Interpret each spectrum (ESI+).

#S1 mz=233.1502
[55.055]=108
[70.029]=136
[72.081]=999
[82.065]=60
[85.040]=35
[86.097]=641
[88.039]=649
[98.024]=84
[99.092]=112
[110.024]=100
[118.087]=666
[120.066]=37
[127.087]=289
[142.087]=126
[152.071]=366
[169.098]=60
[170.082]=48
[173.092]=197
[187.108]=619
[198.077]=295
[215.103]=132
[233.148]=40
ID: Ion C10H21N2O4+, likely [M+H]+ of C10H20N2O4; structure open. Class: Carboxylic acids and derivatives. Eluted at 1.1 min.
Annotated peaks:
  55.055 C4H7+
  70.029 C3H4NO+
  72.081 C4H10N+
  82.065 C5H8N+
  86.097 C5H12N+
  88.039 C3H6NO2+
  98.024 C4H4NO2+
  99.092 C5H11N2+
  110.024 C5H4NO2+
  118.087 C5H12NO2+
  127.087 C6H11N2O+
  142.087 C7H12NO2+ loss of C3H9NO2
  152.071 C8H10NO2+ loss of C2H11NO2
  169.098 C8H13N2O2+ loss of C2H8O2
  170.082 C8H12NO3+ loss of C2H9NO
  173.092 C7H13N2O3+ loss of C3H8O
  187.108 C8H15N2O3+ loss of C2H6O
  233.148 C10H21N2O4+ (precursor)

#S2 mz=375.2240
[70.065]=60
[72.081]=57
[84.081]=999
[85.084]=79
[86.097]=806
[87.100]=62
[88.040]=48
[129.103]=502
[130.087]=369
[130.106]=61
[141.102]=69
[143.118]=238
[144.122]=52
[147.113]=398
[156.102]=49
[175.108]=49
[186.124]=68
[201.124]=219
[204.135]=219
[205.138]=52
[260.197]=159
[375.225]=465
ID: [M+H]+ of C16H30N4O6; a weak lead is aspartylisoleucyllysine, CCC(C)C(NC(=O)C(N)CC(=O)O)C(=O)NC(CCCCN)C(=O)O or something close to it. Eluted at 1.1 min.
Possible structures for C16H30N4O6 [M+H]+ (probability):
  0.10 aspartylleucyllysine, CC(C)CC(NC(=O)C(N)CC(=O)O)C(=O)NC(CCCCN)C(=O)O
  0.09 aspartylisoleucyllysine, CCC(C)C(NC(=O)C(N)CC(=O)O)C(=O)NC(CCCCN)C(=O)O
  0.81 something else
Annotated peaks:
  70.065 C4H8N+
  72.081 C4H10N+
  84.081 C5H10N+
  86.097 C5H12N+
  88.040 C3H6NO2+
  129.103 C6H13N2O+
  130.087 C6H12NO2+
  141.102 C7H13N2O+
  143.118 C7H15N2O+
  147.113 C6H15N2O2+
  156.102 C8H14NO2+
  175.108 C7H15N2O3+
  186.124 C8H16N3O2+
  201.124 C9H17N2O3+
  204.135 C8H18N3O3+
  260.197 C12H26N3O3+
  375.225 C16H31N4O6+ (precursor)

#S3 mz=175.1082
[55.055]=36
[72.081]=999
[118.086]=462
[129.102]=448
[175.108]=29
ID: [M+H]+ of C7H14N2O3; probably Gly-Val, CC(C)C(NC(=O)CN)C(=O)O or a near isomer. Class: Carboxylic acids and derivatives. Eluted at 1.1 min.
Possible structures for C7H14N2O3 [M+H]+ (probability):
  0.81 Gly-Val, CC(C)C(NC(=O)CN)C(=O)O
  0.19 something else
Annotated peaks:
  72.081 C4H10N+
  118.086 C5H12NO2+ loss of C2H3NO
  129.102 C6H13N2O+ loss of CH2O2
  175.108 C7H15N2O3+ (precursor)

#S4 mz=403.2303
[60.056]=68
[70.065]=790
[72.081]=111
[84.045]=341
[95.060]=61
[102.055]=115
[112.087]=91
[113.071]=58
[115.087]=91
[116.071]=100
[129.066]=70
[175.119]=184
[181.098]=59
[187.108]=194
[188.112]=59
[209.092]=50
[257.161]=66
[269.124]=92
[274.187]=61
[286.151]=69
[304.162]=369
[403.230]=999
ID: [M+H]+ of C16H30N6O6; a weak lead is Glu-Arg-Val, CC(C)C(NC(=O)C(CCCN=C(N)N)NC(=O)C(N)CCC(=O)O)C(=O)O or something close to it. Eluted at 1.1 min.
Possible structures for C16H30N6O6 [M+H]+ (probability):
  0.67 Glu-Arg-Val, CC(C)C(NC(=O)C(CCCN=C(N)N)NC(=O)C(N)CCC(=O)O)C(=O)O
  0.33 something else
Annotated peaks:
  70.065 C4H8N+
  72.081 C4H10N+
  84.045 C4H6NO+
  95.060 C5H7N2+
  102.055 C4H8NO2+
  112.087 C5H10N3+
  113.071 C5H9N2O+
  115.087 C5H11N2O+
  116.071 C5H10NO2+
  129.066 C5H9N2O2+
  175.119 C6H15N4O2+
  181.098 C9H13N2O2+
  187.108 C8H15N2O3+
  209.092 C10H13N2O3+
  257.161 C11H21N4O3+
  269.124 C11H17N4O4+
  274.187 C11H24N5O3+
  286.151 C11H20N5O4+
  304.162 C11H22N5O5+ loss of C5H9NO
  403.230 C16H31N6O6+ (precursor)

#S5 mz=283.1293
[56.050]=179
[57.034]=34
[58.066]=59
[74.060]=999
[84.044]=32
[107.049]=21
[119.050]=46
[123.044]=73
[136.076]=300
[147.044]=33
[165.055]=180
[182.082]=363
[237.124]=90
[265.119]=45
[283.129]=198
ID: [M+H]+ of C13H18N2O5; probably Thr-Tyr, CC(O)C(N)C(=O)NC(Cc1ccc(O)cc1)C(=O)O or a near isomer. Class: Carboxylic acids and derivatives. Eluted at 1.2 min.
Possible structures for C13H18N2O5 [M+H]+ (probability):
  0.76 Thr-Tyr, CC(O)C(N)C(=O)NC(Cc1ccc(O)cc1)C(=O)O
  0.24 something else
Annotated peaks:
  56.050 C3H6N+
  58.066 C3H8N+
  74.060 C3H8NO+
  119.050 C8H7O+
  123.044 C7H7O2+
  136.076 C8H10NO+
  165.055 C9H9O3+
  182.082 C9H12NO3+
  237.124 C12H17N2O3+ loss of CH2O2
  265.119 C13H17N2O4+ loss of H2O
  283.129 C13H19N2O5+ (precursor)

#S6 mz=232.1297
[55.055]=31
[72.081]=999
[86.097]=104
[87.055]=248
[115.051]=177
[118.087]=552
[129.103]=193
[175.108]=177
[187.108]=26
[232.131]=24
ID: [M+H]+ of C9H17N3O4; a weak lead is Gly-Gly-Val, CC(C)C(NC(=O)CNC(=O)CN)C(=O)O or something close to it. Class: Carboxylic acids and derivatives. Eluted at 1.2 min.
Possible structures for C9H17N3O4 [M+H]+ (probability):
  0.66 Gly-Gly-Val, CC(C)C(NC(=O)CNC(=O)CN)C(=O)O
  0.05 2-[[2-[(2-aminoacetyl)amino]acetyl]amino]pentanoic acid, CCCC(NC(=O)CNC(=O)CN)C(=O)O
  0.29 something else
Annotated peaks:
  72.081 C4H10N+
  86.097 C5H12N+
  87.055 C3H7N2O+
  115.051 C4H7N2O2+
  118.087 C5H12NO2+
  129.103 C6H13N2O+
  175.108 C7H15N2O3+ loss of C2H3NO
  232.131 C9H18N3O4+ (precursor)

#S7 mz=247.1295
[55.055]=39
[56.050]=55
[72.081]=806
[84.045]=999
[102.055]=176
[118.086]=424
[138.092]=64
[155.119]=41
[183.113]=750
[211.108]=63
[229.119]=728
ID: [M+H]+ of C10H18N2O5; a weak lead is H-glu-val-oh, CC(C)C(NC(=O)C(N)CCC(=O)O)C(=O)O or something close to it. Class: Carboxylic acids and derivatives. Eluted at 1.2 min.
Possible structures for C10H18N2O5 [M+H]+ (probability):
  0.66 H-glu-val-oh, CC(C)C(NC(=O)C(N)CCC(=O)O)C(=O)O
  0.04 gamma-glutamylvaline, CC(C)C(NC(=O)CCC(N)C(=O)O)C(=O)O
  0.30 something else
Annotated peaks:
  56.050 C3H6N+
  72.081 C4H10N+
  84.045 C4H6NO+
  102.055 C4H8NO2+
  118.086 C5H12NO2+
  138.092 C8H12NO+
  155.119 C8H15N2O+ loss of C2H4O4
  183.113 C9H15N2O2+ loss of CH2O2 + H2O
  211.108 C10H15N2O3+ loss of 2 H2O
  229.119 C10H17N2O4+ loss of H2O

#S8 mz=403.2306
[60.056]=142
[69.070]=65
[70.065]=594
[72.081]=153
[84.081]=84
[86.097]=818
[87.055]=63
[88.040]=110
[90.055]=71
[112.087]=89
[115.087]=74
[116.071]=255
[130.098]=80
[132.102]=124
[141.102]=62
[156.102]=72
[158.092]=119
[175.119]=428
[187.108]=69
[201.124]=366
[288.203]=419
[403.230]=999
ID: Ion C16H31N6O6+, likely [M+H]+ of C16H30N6O6; structure open. Eluted at 1.2 min.
Possible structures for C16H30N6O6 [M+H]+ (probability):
  0.27 aspartylleucylarginine, CC(C)CC(NC(=O)C(N)CC(=O)O)C(=O)NC(CCCN=C(N)N)C(=O)O
  0.73 something else
Annotated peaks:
  69.070 C5H9+
  70.065 C4H8N+
  72.081 C4H10N+
  84.081 C5H10N+
  86.097 C5H12N+
  87.055 C3H7N2O+
  88.040 C3H6NO2+
  90.055 C3H8NO2+
  112.087 C5H10N3+
  115.087 C5H11N2O+
  116.071 C5H10NO2+
  130.098 C5H12N3O+
  132.102 C6H14NO2+
  141.102 C7H13N2O+
  156.102 C8H14NO2+
  158.092 C6H12N3O2+
  175.119 C6H15N4O2+
  187.108 C8H15N2O3+
  201.124 C9H17N2O3+
  288.203 C12H26N5O3+
  403.230 C16H31N6O6+ (precursor)

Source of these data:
Species: Homo sapiens
Acquired on: Q Exactive
Run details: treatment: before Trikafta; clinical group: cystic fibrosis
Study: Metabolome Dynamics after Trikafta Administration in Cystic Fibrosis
